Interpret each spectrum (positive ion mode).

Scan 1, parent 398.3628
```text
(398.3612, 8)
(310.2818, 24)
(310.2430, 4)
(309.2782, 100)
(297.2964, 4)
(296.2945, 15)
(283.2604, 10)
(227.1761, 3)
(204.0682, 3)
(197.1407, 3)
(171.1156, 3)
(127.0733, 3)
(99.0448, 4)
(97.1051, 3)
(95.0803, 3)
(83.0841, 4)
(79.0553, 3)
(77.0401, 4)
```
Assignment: Tentative composition C24H48NO3+. This scan alone may not settle the call. Confidence 0.88. RT = 6.4 min.
Assigned peaks: 296.2945 C19H38NO+; 309.2782 C20H37O2+ (loss of C4H11NO); 398.3612 C24H48NO3+ precursor

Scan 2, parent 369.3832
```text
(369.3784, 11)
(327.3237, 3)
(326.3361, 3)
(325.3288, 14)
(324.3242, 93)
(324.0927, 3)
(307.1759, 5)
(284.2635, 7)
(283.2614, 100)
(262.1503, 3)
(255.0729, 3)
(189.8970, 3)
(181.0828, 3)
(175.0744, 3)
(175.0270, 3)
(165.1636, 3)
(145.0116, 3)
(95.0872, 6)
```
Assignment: Composition C23H49N2O+; not identified further. This scan alone may not settle the call. Much of the strong signal is not assigned to this ion. RT = 6.6 min

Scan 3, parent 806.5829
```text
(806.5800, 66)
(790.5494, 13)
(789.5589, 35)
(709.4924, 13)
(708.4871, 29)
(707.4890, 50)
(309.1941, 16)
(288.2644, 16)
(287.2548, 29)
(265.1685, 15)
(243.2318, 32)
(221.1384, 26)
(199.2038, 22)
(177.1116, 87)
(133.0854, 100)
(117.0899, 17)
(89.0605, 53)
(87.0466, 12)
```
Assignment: Tentative composition C39H84NO15+. Confidence 0.71. RT = 6.2 min.
Assigned peaks: 89.0605 C4H9O2+; 133.0854 C6H13O3+; 177.1116 C8H17O4+; 221.1384 C10H21O5+; 243.2318 C15H31O2+; 265.1685 C15H23NO3+•; 309.1941 C17H27NO4+•; 708.4871 C36H70NO12+ (loss of C3H14O3); 789.5589 C39H81O15+ (loss of NH3); 790.5494 C38H80NO15+ (loss of CH4); 806.5800 C39H84NO15+ precursor

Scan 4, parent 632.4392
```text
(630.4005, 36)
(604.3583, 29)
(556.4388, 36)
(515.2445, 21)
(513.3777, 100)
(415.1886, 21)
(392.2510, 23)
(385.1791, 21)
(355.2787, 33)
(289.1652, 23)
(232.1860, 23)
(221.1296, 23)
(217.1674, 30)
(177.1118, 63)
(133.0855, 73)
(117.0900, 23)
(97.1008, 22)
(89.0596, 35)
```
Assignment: Small ions: 97.1008 C7H13+, 89.0596 C4H9O2+. Commonly read as 89.0596 (polyethylene glycol unit), though other structures fit. RT = 6.1 min

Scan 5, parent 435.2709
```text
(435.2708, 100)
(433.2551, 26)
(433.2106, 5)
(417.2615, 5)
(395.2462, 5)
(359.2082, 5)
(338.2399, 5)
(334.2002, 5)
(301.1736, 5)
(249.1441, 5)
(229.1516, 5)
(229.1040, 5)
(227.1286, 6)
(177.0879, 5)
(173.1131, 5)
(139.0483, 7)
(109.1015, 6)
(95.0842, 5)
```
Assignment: Neutral losses: H2O to 417.2615. Small ions: 109.1015 C8H13+. RT = 4.6 min

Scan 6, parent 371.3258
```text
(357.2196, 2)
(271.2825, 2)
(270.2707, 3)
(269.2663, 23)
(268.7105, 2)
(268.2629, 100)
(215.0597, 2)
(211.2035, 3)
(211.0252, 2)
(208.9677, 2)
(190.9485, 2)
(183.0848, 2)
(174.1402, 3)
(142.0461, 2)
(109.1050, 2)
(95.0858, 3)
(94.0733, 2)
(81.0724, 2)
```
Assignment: Composition C21H43N2O3+; not identified further. This scan alone may not settle the call. Confidence 0.91. RT = 5.3 min.
Assigned peaks: 268.2629 C17H34NO+

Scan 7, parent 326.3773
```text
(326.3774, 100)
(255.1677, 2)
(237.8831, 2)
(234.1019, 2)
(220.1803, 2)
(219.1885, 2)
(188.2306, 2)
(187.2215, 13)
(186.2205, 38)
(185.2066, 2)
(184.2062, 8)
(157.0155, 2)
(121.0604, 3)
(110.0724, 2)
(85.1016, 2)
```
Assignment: [M]+ of C22H48N; probably Didecyl-dimethylammonium, CCCCCCCCCC[N+](C)(C)CCCCCCCCCC or a near isomer. Likely class: Organonitrogen compounds. Confidence 0.83. RT = 6.7 min.
Structure candidates for C22H48N [M]+, most likely first: Didecyl-dimethylammonium, CCCCCCCCCC[N+](C)(C)CCCCCCCCCC, p=33%; none of these, p=67%
Assigned peaks: 85.1016 C6H13+; 184.2062 C12H26N+; 186.2205 C12H28N+; 326.3774 C22H48N+ precursor

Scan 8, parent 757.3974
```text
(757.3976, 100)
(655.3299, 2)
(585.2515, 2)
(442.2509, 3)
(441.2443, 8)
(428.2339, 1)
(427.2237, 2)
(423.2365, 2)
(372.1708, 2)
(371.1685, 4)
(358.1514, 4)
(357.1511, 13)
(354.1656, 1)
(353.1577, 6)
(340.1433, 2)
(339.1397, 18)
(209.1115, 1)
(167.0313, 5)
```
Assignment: Unassigned. RT = 6.9 min

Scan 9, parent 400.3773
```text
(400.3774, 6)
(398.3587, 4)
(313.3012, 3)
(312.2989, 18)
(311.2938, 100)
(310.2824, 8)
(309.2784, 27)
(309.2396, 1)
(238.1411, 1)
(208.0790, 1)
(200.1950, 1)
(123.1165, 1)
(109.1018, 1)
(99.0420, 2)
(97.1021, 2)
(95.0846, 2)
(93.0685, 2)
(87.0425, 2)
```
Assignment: Tentative composition C24H50NO3+. This scan alone may not settle the call. Confidence 0.70. RT = 6.8 min.
Assigned peaks: 311.2938 C20H39O2+ (loss of C4H11NO); 400.3774 C24H50NO3+ precursor

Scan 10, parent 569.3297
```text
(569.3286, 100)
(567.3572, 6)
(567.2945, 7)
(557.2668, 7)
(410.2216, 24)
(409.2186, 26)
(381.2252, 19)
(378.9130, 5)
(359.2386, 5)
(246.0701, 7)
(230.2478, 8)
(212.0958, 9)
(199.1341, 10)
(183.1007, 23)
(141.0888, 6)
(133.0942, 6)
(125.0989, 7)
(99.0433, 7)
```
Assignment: Ion C28H50NaO10+, likely [M+Na]+ of C28H50O10; structure open. Another ion of the same compound would help confirm this. Confidence 0.86. RT = 5.0 min.
Assigned peaks: 99.0433 C5H7O2+; 141.0888 C6H14NaO2+; 183.1007 C10H15O3+; 199.1341 C11H19O3+; 359.2386 C17H36NaO6+; 409.2186 C20H34NaO7+; 569.3286 C28H50NaO10+ precursor

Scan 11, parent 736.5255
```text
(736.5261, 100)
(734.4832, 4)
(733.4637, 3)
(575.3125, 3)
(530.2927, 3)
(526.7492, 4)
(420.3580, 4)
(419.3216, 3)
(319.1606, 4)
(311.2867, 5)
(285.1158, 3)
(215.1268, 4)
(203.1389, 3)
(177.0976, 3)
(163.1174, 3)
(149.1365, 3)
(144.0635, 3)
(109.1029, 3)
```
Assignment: Tentative composition C42H75NO7P+. This scan alone may not settle the call. RT = 7.0 min

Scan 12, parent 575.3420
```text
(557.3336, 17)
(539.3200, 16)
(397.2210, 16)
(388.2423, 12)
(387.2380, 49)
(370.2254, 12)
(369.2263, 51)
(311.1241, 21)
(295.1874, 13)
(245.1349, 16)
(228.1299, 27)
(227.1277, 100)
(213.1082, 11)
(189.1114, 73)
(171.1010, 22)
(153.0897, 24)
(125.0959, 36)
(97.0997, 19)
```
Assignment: Tentative composition C29H51O11+. RT = 5.1 min.
Assigned peaks: 125.0959 C8H13O+; 171.1010 C9H15O3+; 189.1114 C9H17O4+; 227.1277 C12H19O4+; 369.2263 C20H33O6+; 387.2380 C20H35O7+; 397.2210 C21H33O7+; 539.3200 C29H47O9+ (loss of 2 H2O); 557.3336 C29H49O10+ (loss of H2O)

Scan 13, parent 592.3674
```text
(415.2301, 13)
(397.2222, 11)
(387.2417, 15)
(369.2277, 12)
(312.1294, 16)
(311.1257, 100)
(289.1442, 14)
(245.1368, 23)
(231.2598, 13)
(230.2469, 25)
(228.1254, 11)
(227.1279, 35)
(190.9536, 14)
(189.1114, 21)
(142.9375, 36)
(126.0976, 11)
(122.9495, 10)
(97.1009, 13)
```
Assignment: Composition C29H54NO11+; not identified further. This scan alone may not settle the call. RT = 5.2 min

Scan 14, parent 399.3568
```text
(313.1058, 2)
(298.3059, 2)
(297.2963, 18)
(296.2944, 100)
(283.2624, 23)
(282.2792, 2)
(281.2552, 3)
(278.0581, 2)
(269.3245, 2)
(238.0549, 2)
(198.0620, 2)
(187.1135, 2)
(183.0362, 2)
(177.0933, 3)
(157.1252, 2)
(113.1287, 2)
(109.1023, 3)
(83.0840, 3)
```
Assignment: [M+H]+ of C23H46N2O3; probably pendecamaine, CCCCCCCCCCCCCCCC(=O)NCCC[N+](C)(C)CC(=O)[O-] or a near isomer. Likely class: Carboxylic acids and derivatives. This scan alone may not settle the call. Confidence 0.78. RT = 6.1 min.
Structure candidates for C23H46N2O3 [M+H]+, most likely first: pendecamaine, CCCCCCCCCCCCCCCC(=O)NCCC[N+](C)(C)CC(=O)[O-], p=78%; none of these, p=22%
Assigned peaks: 283.2624 C18H35O2+; 296.2944 C19H38NO+

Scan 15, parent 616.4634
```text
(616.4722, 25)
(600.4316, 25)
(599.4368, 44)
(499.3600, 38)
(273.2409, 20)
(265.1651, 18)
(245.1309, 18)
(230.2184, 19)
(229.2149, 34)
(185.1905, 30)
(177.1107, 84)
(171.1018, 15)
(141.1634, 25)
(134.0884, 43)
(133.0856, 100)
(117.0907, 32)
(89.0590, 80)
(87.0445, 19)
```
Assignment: Tentative composition C30H66NO11+. Confidence 0.77. RT = 5.9 min.
Assigned peaks: 87.0445 C4H7O2+; 89.0590 C4H9O2+; 117.0907 C6H13O2+; 133.0856 C6H13O3+; 141.1634 C10H21+; 171.1018 C9H15O3+; 185.1905 C12H25O+; 229.2149 C14H29O2+; 265.1651 C12H25O6+; 273.2409 C16H33O3+; 499.3600 C28H51O7+; 599.4368 C30H63O11+ (loss of NH3); 600.4316 C29H62NO11+ (loss of CH4)

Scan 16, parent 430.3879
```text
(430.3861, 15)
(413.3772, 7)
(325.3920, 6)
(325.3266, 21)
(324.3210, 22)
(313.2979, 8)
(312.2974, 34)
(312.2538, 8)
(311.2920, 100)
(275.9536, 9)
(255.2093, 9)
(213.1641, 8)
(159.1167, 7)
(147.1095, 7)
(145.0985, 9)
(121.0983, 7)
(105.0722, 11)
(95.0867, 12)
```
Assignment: Tentative composition C25H52NO4+. RT = 6.8 min

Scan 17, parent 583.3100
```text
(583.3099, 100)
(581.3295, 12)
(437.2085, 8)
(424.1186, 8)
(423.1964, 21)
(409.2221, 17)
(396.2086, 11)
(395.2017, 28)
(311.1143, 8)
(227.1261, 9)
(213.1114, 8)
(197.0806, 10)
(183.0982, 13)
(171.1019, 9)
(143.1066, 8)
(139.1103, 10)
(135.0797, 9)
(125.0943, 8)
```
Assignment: Tentative composition C28H48NaO11+. RT = 5.0 min.
Assigned peaks: 125.0943 C6H14NaO+; 135.0797 C9H11O+; 139.1103 C7H16NaO+; 143.1066 C8H15O2+; 171.1019 C9H15O3+; 183.0982 C8H16NaO3+; 197.0806 C10H13O4+; 213.1114 C11H17O4+; 227.1261 C10H20NaO4+; 311.1143 C15H19O7+; 395.2017 C19H32NaO7+; 423.1964 C20H32NaO8+; 583.3099 C28H48NaO11+ precursor

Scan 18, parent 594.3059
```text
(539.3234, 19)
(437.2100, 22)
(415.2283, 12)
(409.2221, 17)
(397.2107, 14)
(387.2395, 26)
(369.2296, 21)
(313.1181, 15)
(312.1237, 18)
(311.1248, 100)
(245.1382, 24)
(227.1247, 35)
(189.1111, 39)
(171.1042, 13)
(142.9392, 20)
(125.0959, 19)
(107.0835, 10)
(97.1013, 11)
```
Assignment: Formula candidates: C29H49NNaO8S+ (score 0.13, explains 90%). Small ions: 97.1013 C7H13+. RT = 5.1 min

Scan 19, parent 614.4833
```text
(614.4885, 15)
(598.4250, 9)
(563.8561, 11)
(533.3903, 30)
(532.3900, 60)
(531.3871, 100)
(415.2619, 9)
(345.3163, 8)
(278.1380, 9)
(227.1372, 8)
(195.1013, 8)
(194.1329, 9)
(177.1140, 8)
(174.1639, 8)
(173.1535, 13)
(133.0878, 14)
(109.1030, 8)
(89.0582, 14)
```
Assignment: Tentative composition C31H68NO10+. This scan alone may not settle the call. Much of the strong signal is not assigned to this ion. RT = 6.5 min

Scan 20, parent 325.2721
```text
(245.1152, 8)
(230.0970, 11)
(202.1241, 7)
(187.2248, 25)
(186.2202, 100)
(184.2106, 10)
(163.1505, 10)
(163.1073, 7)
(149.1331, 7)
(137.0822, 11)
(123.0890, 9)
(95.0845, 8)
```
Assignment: No confident match or formula. RT = 6.9 min

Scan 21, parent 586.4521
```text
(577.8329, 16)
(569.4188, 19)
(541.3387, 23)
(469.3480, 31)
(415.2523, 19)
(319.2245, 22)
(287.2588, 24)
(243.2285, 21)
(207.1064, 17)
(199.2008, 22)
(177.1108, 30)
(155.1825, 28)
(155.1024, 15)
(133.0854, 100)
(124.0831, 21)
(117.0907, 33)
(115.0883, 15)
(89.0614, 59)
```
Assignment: Composition C29H64NO10+; not identified further. This scan alone may not settle the call. Much of the strong signal is not assigned to this ion. RT = 6.2 min

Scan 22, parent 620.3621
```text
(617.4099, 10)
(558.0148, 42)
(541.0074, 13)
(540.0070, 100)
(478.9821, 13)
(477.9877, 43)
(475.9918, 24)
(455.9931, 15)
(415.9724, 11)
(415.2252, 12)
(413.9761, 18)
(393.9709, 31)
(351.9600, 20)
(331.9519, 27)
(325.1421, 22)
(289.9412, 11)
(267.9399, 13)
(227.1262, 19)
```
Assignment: Composition C30H54NO12+; not identified further. This scan alone may not settle the call. Much of the strong signal is not assigned to this ion. RT = 5.4 min

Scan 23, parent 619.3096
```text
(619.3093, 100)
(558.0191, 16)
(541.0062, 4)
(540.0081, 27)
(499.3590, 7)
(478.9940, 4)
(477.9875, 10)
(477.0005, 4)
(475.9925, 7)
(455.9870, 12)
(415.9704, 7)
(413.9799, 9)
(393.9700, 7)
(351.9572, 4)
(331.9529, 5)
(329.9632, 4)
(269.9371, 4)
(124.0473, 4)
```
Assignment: Not annotated. RT = 5.9 min

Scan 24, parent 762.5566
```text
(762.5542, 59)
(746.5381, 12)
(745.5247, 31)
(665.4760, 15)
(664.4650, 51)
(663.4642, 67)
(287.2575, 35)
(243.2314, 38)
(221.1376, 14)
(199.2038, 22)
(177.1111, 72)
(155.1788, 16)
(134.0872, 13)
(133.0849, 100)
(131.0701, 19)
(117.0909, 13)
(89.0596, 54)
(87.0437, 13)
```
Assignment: Tentative composition C37H80NO14+. Confidence 0.74. RT = 6.2 min.
Assigned peaks: 87.0437 C4H7O2+; 89.0596 C4H9O2+; 117.0909 C6H13O2+; 131.0701 C6H11O3+; 133.0849 C6H13O3+; 155.1788 C11H23+; 177.1111 C8H17O4+; 221.1376 C10H21O5+; 243.2314 C15H31O2+; 287.2575 C17H35O3+; 663.4642 C35H67O11+ (loss of C2H13NO3); 664.4650 C34H66NO11+ (loss of C3H14O3); 762.5542 C37H80NO14+ precursor

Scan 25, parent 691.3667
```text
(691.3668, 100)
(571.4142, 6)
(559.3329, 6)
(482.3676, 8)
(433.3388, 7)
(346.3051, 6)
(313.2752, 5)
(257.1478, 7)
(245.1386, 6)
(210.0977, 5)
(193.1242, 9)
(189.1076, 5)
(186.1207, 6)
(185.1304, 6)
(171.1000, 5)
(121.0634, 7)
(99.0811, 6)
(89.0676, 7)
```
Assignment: Tentative composition C35H56NaO12+. This scan alone may not settle the call. RT = 6.9 min

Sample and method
Organism or sample type: Homo sapiens
Acquired on: maXis
Sample: side: Right; extract: methanol 100%; material: hand skin swab; time: clinic visit; treatment: immunosuppressant therapy after organ transplant; clinical group: transplant recipients, chronic illness; method: reverse phase C18, ESI positive, maXis Impact HD
Data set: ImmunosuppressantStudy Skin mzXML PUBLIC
